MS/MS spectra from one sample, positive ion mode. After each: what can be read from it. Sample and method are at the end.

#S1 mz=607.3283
very strong:
95.0492 [C6H7O+], 97.0285 [C5H5O2+], 135.0804 [C9H11O+], 161.0963 [C11H13O+], 577.3160 [C35H45O7+ loss of CH2O]
strong:
97.0649 [C6H9O+], 105.0699 [C8H9+], 107.0855 [C8H11+], 119.0855 [C9H11+], 133.1012 [C10H13+], 147.1168 [C11H15+], 149.0962 [C10H13O+], 157.1013 [C12H13+], 159.1169 [C12H15+], 171.1169 [C13H15+], 175.1120 [C12H15O+], 187.1120 [C13H15O+], 203.1431 [C14H19O+], 229.0863 [C14H13O3+], 241.1589 [C17H21O+], 445.2743 [C30H37O3+], 607.3262 [C36H47O8+ precursor]
medium:
93.0700 [C7H9+], 111.0806 [C7H11O+], 121.1012 [C9H13+], 123.0805 [C8H11O+], 145.1012 [C11H13+], 161.1325 [C12H17+], 173.0961 [C12H13O+], 185.1325 [C14H17+], 189.1278 [C13H17O+], 199.1481 [C15H19+], 233.1168 [C14H17O3+], 259.0963 [C15H15O4+], 325.2167 [C22H29O2+], 463.2853 [C30H39O4+]
What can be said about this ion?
Best ion formula, uncertain: C36H47O8+. Another ion of the same compound would help confirm this. Eluted at 3.5 min.

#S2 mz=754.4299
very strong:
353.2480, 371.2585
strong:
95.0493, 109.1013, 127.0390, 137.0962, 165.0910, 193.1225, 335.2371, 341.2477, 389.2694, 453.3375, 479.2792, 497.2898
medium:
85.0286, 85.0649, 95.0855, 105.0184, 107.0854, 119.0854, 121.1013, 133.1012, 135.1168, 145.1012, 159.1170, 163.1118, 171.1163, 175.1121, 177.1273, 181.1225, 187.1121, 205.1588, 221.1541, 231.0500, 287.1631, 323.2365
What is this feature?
Small ions: 171.1163 C13H15+, 163.1118 C11H15O+, 159.1170 C12H15+, 145.1012 C11H13+, 137.0962 C9H13O+, 135.1168 C10H15+, 133.1012 C10H13+, 127.0390 C6H7O3+, 121.1013 C9H13+, 119.0854 C9H11+, 109.1013 C8H13+, 107.0854 C8H11+, 105.0184 C3H5O4+, 95.0855 C7H11+, 95.0493 C6H7O+, 85.0649 C5H9O+, 85.0286 C4H5O2+. Formula: undetermined. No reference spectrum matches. Eluted at 3.5 min.

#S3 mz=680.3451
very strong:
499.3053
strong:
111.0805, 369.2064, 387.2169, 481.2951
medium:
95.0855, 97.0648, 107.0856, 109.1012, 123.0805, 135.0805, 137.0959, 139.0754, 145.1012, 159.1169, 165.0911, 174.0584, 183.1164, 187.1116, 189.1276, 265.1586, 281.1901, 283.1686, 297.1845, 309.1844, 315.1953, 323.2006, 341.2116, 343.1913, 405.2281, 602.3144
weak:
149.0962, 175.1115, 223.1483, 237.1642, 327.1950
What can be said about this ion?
Small ions: 159.1169 C12H15+, 145.1012 C11H13+, 135.0805 C9H11O+, 123.0805 C8H11O+, 111.0805 C7H11O+, 109.1012 C8H13+, 107.0856 C8H11+, 97.0648 C6H9O+, 95.0855 C7H11+. Formula candidates: C38H50NO10+ (96% of fragment height). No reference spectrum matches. Eluted at 3.4 min.

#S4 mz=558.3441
very strong:
215.1280 [C11H19O4+], 498.3214 [C30H44NO5+ loss of C2H4O2]
strong:
148.1121 [C10H14N+]
medium:
89.0598, 95.0492 [C6H7O+], 97.1012 [C7H13+], 111.0804 [C7H11O+], 123.0805 [C8H11O+], 125.0961 [C8H13O+], 133.0865, 135.0803 [C9H11O+], 149.0961 [C10H13O+], 161.0962 [C11H13O+], 166.1229 [C10H16NO+], 175.1124 [C12H15O+], 259.1542 [C13H23O5+], 303.1804 [C15H27O6+], 315.1947 [C20H27O3+], 480.3119 [C30H42NO4+ loss of C2H6O3]
weak:
97.0650, 107.0853, 109.1013, 133.1013, 134.0966, 137.0959, 139.0753, 159.1176, 165.0911, 171.1164, 177.1273, 187.1113, 203.1435, 297.1855, 342.2431, 368.2182, 462.2986
Best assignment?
[M+H]+ of C32H47NO7; best candidate, uncertain: CC(=O)OC(C)(C)C=CC(=O)C(C)(O)C1C(O)CC2(C)C3CC=C4C(CC(N)C(=O)C4(C)C)C3(C)C(=O)CC12C. Eluted at 3.4 min.
Structure candidates for C32H47NO7 [M+H]+, most likely first: CC(=O)OC(C)(C)C=CC(=O)C(C)(O)C1C(O)CC2(C)C3CC=C4C(CC(N)C(=O)C4(C)C)C3(C)C(=O)CC12C 0.69 | other 0.31

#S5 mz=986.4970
very strong:
221.1536 [C14H21O2+], 355.2636 [C24H35O2+], 373.2745 [C24H37O3+]
strong:
85.0650 [C5H9O+], 109.1012 [C8H13+], 121.1015 [C9H13+], 179.1432 [C12H19O+], 189.1640 [C14H21+], 337.2519 [C24H33O+], 419.3309 [C30H43O+], 437.3413 [C30H45O2+]
medium:
95.0855 [C7H11+], 109.0290 [C6H5O2+], 118.1587, 127.0389 [C6H7O3+], 135.1170 [C10H15+], 137.0963 [C9H13O+], 159.1174 [C12H15+], 161.1321 [C12H17+], 173.1324 [C13H17+], 175.1486 [C13H19+], 177.1281 [C12H17O+], 249.0614 [C9H13O8+], 353.2822
What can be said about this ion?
Ion C48H76NO20+, likely [M+NH4]+ of C48H72O20; structure open. Eluted at 3.4 min.

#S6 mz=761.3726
very strong:
761.3731 [C38H58NaO14+ precursor]
strong:
351.1424
medium:
184.0741, 701.3516 [C36H54NaO12+ loss of C2H4O2]
weak:
158.0460, 179.9764, 206.7653, 343.1852, 501.8040, 619.7629, 639.3295
What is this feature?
Best ion formula, uncertain: C38H58NaO14+. This scan alone may not settle the call. Eluted at 3.2 min.

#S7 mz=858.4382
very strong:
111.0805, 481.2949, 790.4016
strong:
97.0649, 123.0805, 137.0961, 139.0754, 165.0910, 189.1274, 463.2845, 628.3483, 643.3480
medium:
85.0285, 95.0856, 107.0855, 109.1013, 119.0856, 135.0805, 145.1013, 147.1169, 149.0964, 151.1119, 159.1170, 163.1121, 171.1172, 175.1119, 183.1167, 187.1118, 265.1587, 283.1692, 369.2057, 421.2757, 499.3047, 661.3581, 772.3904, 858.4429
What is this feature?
Small ions: 171.1172 C13H15+, 163.1121 C11H15O+, 159.1170 C12H15+, 151.1119 C10H15O+, 149.0964 C10H13O+, 147.1169 C11H15+, 145.1013 C11H13+, 137.0961 C9H13O+, 135.0805 C9H11O+, 123.0805 C8H11O+, 119.0856 C9H11+, 111.0805 C7H11O+, 109.1013 C8H13+, 107.0855 C8H11+, 97.0649 C6H9O+, 95.0856 C7H11+, 85.0285 C4H5O2+. Formula: undetermined. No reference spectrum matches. Eluted at 3.2 min.

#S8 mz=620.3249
very strong:
149.0234 [C8H5O3+], 620.3257 [C33H50NO8S+ precursor]
strong:
97.0650 [C6H9O+], 223.0968 [C12H15O4+], 481.2953 [C30H41O5+]
medium:
85.0285 [C4H5O2+], 95.0493 [C6H7O+], 97.0285 [C5H5O2+], 105.0182 [C3H5O4+], 109.0283 [C6H5O2+], 109.0648 [C7H9O+], 111.0806 [C7H11O+], 122.0271 [C3H8NO2S+], 123.0807 [C8H11O+], 127.0392 [C6H7O3+], 137.0961 [C9H13O+], 139.0757 [C8H11O2+], 147.1169 [C11H15+], 161.0966 [C11H13O+], 167.0340 [C8H7O4+], 174.0584 [C7H12NO2S+], 189.1276 [C13H17O+], 307.2055 [C22H27O+], 325.2158 [C22H29O2+], 339.2333 [C23H31O2+], 343.2270 [C22H31O3+], 385.2390 [C24H33O4+], 463.2841 [C30H39O4+], 499.3070, 602.3148 [C33H48NO7S+ loss of H2O]
weak:
107.0856 [C8H11+], 119.0852 [C9H11+], 149.0962 [C10H13O+], 151.1122 [C10H15O+], 171.1169 [C13H15+], 265.1955 [C20H25+]
Which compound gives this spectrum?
Ion C33H50NO8S+, likely [M+H]+ of C33H49NO8S; structure open. This scan alone may not settle the call. Eluted at 3.2 min.

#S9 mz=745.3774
very strong:
685.3546 [C36H54NaO11+ loss of C2H4O2], 745.3760 [C38H58NaO13+ precursor]
strong:
351.1408 [C16H24NaO7+]
weak:
144.9897, 577.2433, 655.3069 [C34H48NaO11+ loss of C4H10O2], 692.3339, 737.3881
Best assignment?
Tentatively Arvenin II, CC(=O)OC(C)(C)CCC(=O)C(C)(O)C1C(O)CC2(C)C3CC=C4C(CC(OC5OC(CO)C(O)C(O)C5O)C(=O)C4(C)C)C3(C)C(=O)CC12C or a related isomer (C38H58O13, [M+Na]+). Eluted at 3.3 min.
Structure candidates for C38H58O13 [M+Na]+, most likely first: Arvenin II, CC(=O)OC(C)(C)CCC(=O)C(C)(O)C1C(O)CC2(C)C3CC=C4C(CC(OC5OC(CO)C(O)C(O)C5O)C(=O)C4(C)C)C3(C)C(=O)CC12C 0.44 | other 0.56

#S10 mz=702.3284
very strong:
523.3031
strong:
521.2883, 702.3297 [C35H53NNaO10S+ precursor]
medium:
642.3082 [C33H49NNaO8S+ loss of C2H4O2]
weak:
141.9937, 452.3063, 564.3336, 573.4878
What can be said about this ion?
Best ion formula, uncertain: C35H53NNaO10S+. Eluted at 3.4 min.

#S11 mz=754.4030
very strong:
109.0648 [C7H9O+], 479.2794
strong:
111.0804 [C7H11O+], 137.0597 [C8H9O2+], 169.0863 [C9H13O3+], 497.2897 [C30H41O6+], 539.3002, 557.3106 [C32H45O8+]
medium:
85.0649 [C5H9O+], 95.0492 [C6H7O+], 121.0646 [C8H9O+], 121.1012 [C9H13+], 125.0597 [C7H9O2+], 135.0805 [C9H11O+], 137.0958 [C9H13O+], 145.1011 [C11H13+], 147.1166 [C11H15+], 149.0964 [C10H13O+], 159.1167 [C12H15+], 163.0755 [C10H11O2+], 171.1168 [C13H15+], 175.1121 [C12H15O+], 177.0911 [C11H13O2+], 179.1429 [C12H19O+], 187.1116 [C13H15O+], 189.1272 [C13H17O+], 221.1532 [C14H21O2+], 307.2052 [C22H27O+], 325.2145, 355.2637 [C24H35O2+], 367.2282 [C24H31O3+], 373.2753 [C24H37O3+], 401.2321 [C24H33O5+], 461.2683, 469.2942 [C29H41O5+], 521.2899
What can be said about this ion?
Ion C38H60NO14+, likely [M+NH4]+ of C38H56O14; structure open. Eluted at 3.3 min.

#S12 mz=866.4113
very strong:
111.0805 [C7H11O+], 481.2949, 499.3059
strong:
123.0806 [C8H11O+], 139.0753 [C8H11O2+], 145.0609 [C5H9N2O3+], 165.0911 [C10H13O2+], 369.2064, 387.2164
medium:
95.0853 [C7H11+], 97.0649 [C6H9O+], 107.0853 [C8H11+], 109.1013 [C8H13+], 135.0808 [C9H11O+], 137.0960 [C9H13O+], 159.1170 [C12H15+], 162.0217 [C5H8NO3S+], 177.0329, 179.0481 [C5H11N2O3S+], 183.1169 [C14H15+], 187.1115 [C13H15O+], 189.1273 [C13H17O+], 223.1485, 231.0439, 237.1643, 255.1732, 263.1796, 265.1583, 281.1909 [C20H25O+], 283.1698, 297.1847, 308.0901 [C10H18N3O6S+], 315.1957 [C20H27O3+], 323.2010, 341.2112, 788.3820
What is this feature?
Best ion formula, uncertain: C42H64N3O14S+. Eluted at 3.5 min.
Structure candidates for C42H63N3O14S [M+H]+, most likely first: CC(=O)OC(C)(C)C(CC(=O)C(C)(O)C1C(O)CC2(C)C3CC=C4C(CC(O)C(=O)C4(C)C)C3(C)C(=O)CC12C)SCC(NC(=O)CCC(N)C(=O)O)C(=O)NCC(=O)O (in silico) 0.15 | other 0.85

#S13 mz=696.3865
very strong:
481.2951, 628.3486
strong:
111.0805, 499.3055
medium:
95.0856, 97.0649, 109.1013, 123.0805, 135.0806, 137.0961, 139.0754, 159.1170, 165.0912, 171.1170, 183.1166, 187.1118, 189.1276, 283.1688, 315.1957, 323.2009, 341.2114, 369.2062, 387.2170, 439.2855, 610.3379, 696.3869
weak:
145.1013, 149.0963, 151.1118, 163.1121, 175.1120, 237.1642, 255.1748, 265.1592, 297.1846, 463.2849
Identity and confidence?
Small ions: 171.1170 C13H15+, 159.1170 C12H15+, 137.0961 C9H13O+, 135.0806 C9H11O+, 123.0805 C8H11O+, 111.0805 C7H11O+, 109.1013 C8H13+, 97.0649 C6H9O+, 95.0856 C7H11+. Formula candidates: C36H59NO10P+ (100% of fragment height). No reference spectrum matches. Eluted at 3.5 min.

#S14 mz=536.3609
very strong:
147.1168 [C11H15+], 189.1278 [C13H17O+], 207.1740 [C14H23O+], 465.3002 [C30H41O4+ loss of H9NO3], 483.3091 [C30H43O5+ loss of 2 H2O + NH3]
strong:
85.0286 [C4H5O2+], 93.0701 [C7H9+], 95.0856 [C7H11+], 105.0699 [C8H9+], 107.0857 [C8H11+], 109.1014 [C8H13+], 119.0855 [C9H11+], 121.1011 [C9H13+], 123.1166 [C9H15+], 133.1015 [C10H13+], 135.0809 [C9H11O+], 141.0907 [C8H13O2+], 145.1011 [C11H13+], 149.0962 [C10H13O+], 159.1171 [C12H15+], 161.1327 [C12H17+], 171.1172 [C13H15+], 175.1118 [C12H15O+], 187.1118 [C13H15O+], 189.1637 [C14H21+], 213.1284 [C15H17O+], 221.1327 [C17H17+], 225.1849 [C14H25O2+], 405.2791 [C28H37O2+], 423.2917 [C28H39O3+], 447.2898 [C30H39O3+ loss of H11NO4]
medium:
125.0964 [C8H13O+], 131.0855 [C10H11+], 173.0964 [C12H13O+], 263.1790 [C20H23+], 281.1916
Best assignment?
[M+NH4]+ of C30H46O7; best candidate, uncertain: Cucurbitacin R, CC(C)(O)CCC(=O)C(C)(O)C1C(O)CC2(C)C3CC=C4C(CC(O)C(=O)C4(C)C)C3(C)C(=O)CC12C. Eluted at 3.4 min.
Structure candidates for C30H46O7 [M+NH4]+, most likely first: Cucurbitacin R, CC(C)(O)CCC(=O)C(C)(O)C1C(O)CC2(C)C3CC=C4C(CC(O)C(=O)C4(C)C)C3(C)C(=O)CC12C 0.56 | other 0.44

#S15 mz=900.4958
very strong:
221.1538 [C14H21O2+], 355.2635 [C24H35O2+], 373.2740 [C24H37O3+]
strong:
85.0649 [C5H9O+], 179.1433 [C12H19O+]
medium:
85.0286 [C4H5O2+], 105.0183 [C3H5O4+], 107.0856 [C8H11+], 109.1012 [C8H13+], 121.1011 [C9H13+], 127.0390 [C6H7O3+], 135.1169 [C10H15+], 137.0962 [C9H13O+], 161.1325 [C12H17+], 173.1323 [C13H17+], 175.1479 [C13H19+], 185.1322 [C14H17+], 189.1638 [C14H21+], 231.0500 [C9H11O7+], 337.2525 [C24H33O+], 371.2946 [C25H39O2+], 419.3315 [C30H43O+], 437.3410 [C30H45O2+]
weak:
83.0856, 95.0856 [C7H11+], 109.0285 [C6H5O2+], 119.0854 [C9H11+], 133.1013, 147.1170, 149.0959 [C10H13O+], 159.1171 [C12H15+], 165.1276 [C11H17O+], 181.1224, 199.1480 [C15H19+], 353.2841 [C25H37O+], 599.3944
Identity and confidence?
Ion C45H74NO17+, likely [M+NH4]+ of C45H70O17; structure open. Eluted at 3.3 min.

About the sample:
Species: Cucumis melo
Acquired on: Q Exactive
Preparation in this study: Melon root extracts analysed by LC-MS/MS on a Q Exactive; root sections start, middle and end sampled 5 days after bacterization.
This injection: treatment: Bacillus subtilis 3610; time: 5 days; material: root, start section
Project: bacterized roots
Accession: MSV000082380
